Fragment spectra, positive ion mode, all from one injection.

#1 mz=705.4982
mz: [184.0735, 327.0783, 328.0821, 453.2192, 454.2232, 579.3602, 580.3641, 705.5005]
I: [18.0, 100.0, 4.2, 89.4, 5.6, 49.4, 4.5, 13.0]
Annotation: Ion formula probably C45H70O4P+. Retention 65.0 min.
Assigned peaks: 705.5005 C45H70O4P+ (precursor); 579.3602 C36H52O4P+ (loss of C9H18); 453.2192 C27H34O4P+; 327.0783 C18H16O4P+
Structure candidates for C45H69O4P [M+H]+, most likely first: tris(2-nonylphenyl) phosphate, CCCCCCCCCc1ccccc1OP(=O)(Oc1ccccc1CCCCCCCCC)Oc1ccccc1CCCCCCCCC (0.09); tris[2-(7-methyloctyl)phenyl] phosphate, CC(C)CCCCCCc1ccccc1OP(=O)(Oc1ccccc1CCCCCCC(C)C)Oc1ccccc1CCCCCCC(C)C (0.07); tris(4-nonylphenyl) phosphate, CCCCCCCCCc1ccc(OP(=O)(Oc2ccc(CCCCCCCCC)cc2)Oc2ccc(CCCCCCCCC)cc2)cc1 (0.07); CCCCCCC(C)(C)c1ccc(OP(=O)(Oc2ccc(C(C)(C)CCCCCC)cc2)Oc2ccc(C(C)(C)CCCCCC)cc2)cc1 (in silico) (0.04); none of these (0.73)

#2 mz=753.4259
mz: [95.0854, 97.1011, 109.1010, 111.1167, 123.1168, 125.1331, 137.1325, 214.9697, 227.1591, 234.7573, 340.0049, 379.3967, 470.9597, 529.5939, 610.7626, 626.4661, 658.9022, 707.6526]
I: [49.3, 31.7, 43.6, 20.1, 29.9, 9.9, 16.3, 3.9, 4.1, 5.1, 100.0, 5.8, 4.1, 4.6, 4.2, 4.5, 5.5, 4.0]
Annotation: By mass alone: 137.1325 C10H17+, 125.1331 C9H17+, 123.1168 C9H15+, 111.1167 C8H15+, 109.1010 C8H13+, 97.1011 C7H13+, 95.0854 C7H11+. Retention 64.3 min.

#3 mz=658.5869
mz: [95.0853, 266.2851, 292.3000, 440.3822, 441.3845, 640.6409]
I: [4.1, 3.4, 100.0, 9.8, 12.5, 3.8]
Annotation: Candidate ion formulas, none certain: C41H76N3O3+ (81% of fragment height). Retention 64.4 min.

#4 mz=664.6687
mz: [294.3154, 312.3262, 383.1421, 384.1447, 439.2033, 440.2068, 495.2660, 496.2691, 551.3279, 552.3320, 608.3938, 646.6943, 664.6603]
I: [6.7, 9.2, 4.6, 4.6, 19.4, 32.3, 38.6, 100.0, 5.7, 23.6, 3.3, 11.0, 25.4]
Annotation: Reads as inorganic or metal-containing ion. A better scan would help confirm this. Retention 64.2 min.

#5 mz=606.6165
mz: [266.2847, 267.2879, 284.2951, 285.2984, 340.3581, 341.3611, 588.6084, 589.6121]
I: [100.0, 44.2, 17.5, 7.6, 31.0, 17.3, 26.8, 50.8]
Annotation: Ion C40H80NO2+, likely [M+H]+ of C40H79NO2; structure open. Retention 64.2 min.
Assigned peaks: 588.6084 C40H78NO+ (loss of H2O); 340.3581 C22H46NO+; 284.2951 C18H38NO+; 266.2847 C18H36N+
Structure candidates for C40H79NO2 [M+H]+, most likely first: N-[(E,2S,3R)-3-hydroxyoctadec-4-en-2-yl]docosanamide, CCCCCCCCCCCCCC=CC(O)C(C)NC(=O)CCCCCCCCCCCCCCCCCCCCC (0.30); none of these (0.70)

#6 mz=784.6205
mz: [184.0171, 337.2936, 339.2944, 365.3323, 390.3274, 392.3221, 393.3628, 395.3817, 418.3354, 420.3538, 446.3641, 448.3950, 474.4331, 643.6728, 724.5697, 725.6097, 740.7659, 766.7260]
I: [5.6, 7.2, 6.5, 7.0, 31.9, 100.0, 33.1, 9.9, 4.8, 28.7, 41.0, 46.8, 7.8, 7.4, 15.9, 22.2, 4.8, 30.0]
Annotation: Ion formula probably C45H87NO7P+. Retention 64.1 min.
Assigned peaks: 474.4331 C31H56NO2+; 446.3641 C28H48NO3+

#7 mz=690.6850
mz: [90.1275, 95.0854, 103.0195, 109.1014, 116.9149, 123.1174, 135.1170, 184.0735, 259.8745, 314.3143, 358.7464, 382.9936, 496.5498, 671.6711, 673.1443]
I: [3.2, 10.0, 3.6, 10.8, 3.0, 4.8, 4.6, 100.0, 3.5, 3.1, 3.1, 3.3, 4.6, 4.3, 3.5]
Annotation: By mass alone: 109.1014 C8H13+, 95.0854 C7H11+. Retention 64.2 min.

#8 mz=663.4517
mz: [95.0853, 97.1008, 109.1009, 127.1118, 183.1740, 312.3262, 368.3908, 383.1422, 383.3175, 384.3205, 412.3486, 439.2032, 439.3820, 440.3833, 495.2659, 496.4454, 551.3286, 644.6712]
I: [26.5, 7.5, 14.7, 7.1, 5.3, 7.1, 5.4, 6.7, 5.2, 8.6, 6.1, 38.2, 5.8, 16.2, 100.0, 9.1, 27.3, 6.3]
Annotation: Ion C42H64O4P+, likely [M+H]+ of C42H63O4P; structure open. Retention 64.6 min.
Assigned peaks: 551.3286 C34H48O4P+ (loss of C8H16); 495.2659 C30H40O4P+ (loss of C12H24); 439.2032 C26H32O4P+; 383.1422 C22H24O4P+; 183.1740 C12H23O+; 127.1118 C8H15O+; 109.1009 C8H13+; 97.1008 C7H13+; 95.0853 C7H11+
Structure candidates for C42H63O4P [M+H]+, most likely first: Tris(2,4-di-tert-butylphenyl)phosphate, CC(C)(C)c1ccc(OP(=O)(Oc2ccc(C(C)(C)C)cc2C(C)(C)C)Oc2ccc(C(C)(C)C)cc2C(C)(C)C)c(C(C)(C)C)c1 (0.20); tris(2,6-ditert-butylphenyl) phosphate, CC(C)(C)c1cccc(C(C)(C)C)c1OP(=O)(Oc1c(C(C)(C)C)cccc1C(C)(C)C)Oc1c(C(C)(C)C)cccc1C(C)(C)C (0.04); tris(2,5-ditert-butylphenyl) phosphate, CC(C)(C)c1ccc(C(C)(C)C)c(OP(=O)(Oc2cc(C(C)(C)C)ccc2C(C)(C)C)Oc2cc(C(C)(C)C)ccc2C(C)(C)C)c1 (0.04); none of these (0.72)

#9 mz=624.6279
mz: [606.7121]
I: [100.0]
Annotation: Composition C40H82NO3+; not identified further. A better scan would help confirm this. Some main peaks are unassigned, so the spectrum may be mixed. Retention 64.6 min.

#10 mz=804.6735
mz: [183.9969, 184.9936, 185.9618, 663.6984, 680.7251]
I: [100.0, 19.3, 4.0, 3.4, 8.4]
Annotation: Ion formula probably C46H93NO7P+. What was isolated is the M+2 isotope of that ion. Retention 64.7 min.

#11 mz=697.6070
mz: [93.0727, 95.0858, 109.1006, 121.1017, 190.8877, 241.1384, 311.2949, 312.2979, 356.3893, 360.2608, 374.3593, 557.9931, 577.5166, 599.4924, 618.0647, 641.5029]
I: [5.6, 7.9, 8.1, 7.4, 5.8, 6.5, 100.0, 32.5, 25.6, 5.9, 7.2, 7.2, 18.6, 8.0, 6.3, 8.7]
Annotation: By mass alone: 121.1017 C9H13+, 109.1006 C8H13+, 95.0858 C7H11+. Retention 64.5 min.

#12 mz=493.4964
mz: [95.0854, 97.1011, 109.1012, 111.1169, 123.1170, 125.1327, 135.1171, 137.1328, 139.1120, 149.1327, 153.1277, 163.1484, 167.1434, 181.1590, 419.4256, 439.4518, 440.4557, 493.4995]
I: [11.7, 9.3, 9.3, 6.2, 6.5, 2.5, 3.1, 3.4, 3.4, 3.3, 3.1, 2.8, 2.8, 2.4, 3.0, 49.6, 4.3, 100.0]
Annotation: Ion formula probably C33H65O2+. A better scan would help confirm this. Retention 64.9 min.
Assigned peaks: 493.4995 C33H65O2+ (precursor); 439.4518 C29H59O2+ (loss of C4H6); 419.4256 C29H55O+ (loss of C4H10O); 181.1590 C12H21O+; 167.1434 C11H19O+; 163.1484 C12H19+; 153.1277 C10H17O+; 149.1327 C11H17+; 139.1120 C9H15O+; 137.1328 C10H17+; 135.1171 C10H15+; 125.1327 C9H17+; 123.1170 C9H15+; 111.1169 C8H15+; 109.1012 C8H13+; 97.1011 C7H13+; 95.0854 C7H11+

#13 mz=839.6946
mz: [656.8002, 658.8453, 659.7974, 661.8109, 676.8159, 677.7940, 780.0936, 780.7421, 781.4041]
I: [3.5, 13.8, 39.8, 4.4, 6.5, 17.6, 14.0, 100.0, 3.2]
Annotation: Ion formula probably C47H97N2NaO6P+. A better scan would help confirm this. Some main peaks are unassigned, so the spectrum may be mixed. Retention 64.4 min.

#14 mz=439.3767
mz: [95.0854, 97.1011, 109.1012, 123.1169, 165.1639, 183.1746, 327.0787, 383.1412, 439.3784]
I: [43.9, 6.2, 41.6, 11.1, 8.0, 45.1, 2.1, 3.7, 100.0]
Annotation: Ion formula probably C27H51O4+. Class: Glycerolipids. Retention 64.3 min.
Assigned peaks: 439.3784 C27H51O4+ (precursor); 183.1746 C12H23O+; 165.1639 C12H21+; 123.1169 C9H15+; 109.1012 C8H13+; 97.1011 C7H13+; 95.0854 C7H11+

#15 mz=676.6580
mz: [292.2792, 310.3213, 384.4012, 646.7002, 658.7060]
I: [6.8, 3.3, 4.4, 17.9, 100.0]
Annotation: Reads as inorganic or metal-containing ion. A better scan would help confirm this. Retention 64.6 min.

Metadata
Organism: Homo sapiens
MS platform: LTQ Orbitrap Velos
Preparation in this study: MPLEx chloroform/methanol extraction; lipid (organic) phase dried and analysed by LC-MS/MS in positive mode on an LTQ Orbitrap Velos.
Study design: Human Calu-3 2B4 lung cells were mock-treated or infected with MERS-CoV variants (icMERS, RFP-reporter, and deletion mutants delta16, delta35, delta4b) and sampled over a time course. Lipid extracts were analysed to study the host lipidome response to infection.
This injection: material: Calu-3 2B4 cells; time: 12 hours; treatment: mock infection; method: lipidomics, positive mode
Study: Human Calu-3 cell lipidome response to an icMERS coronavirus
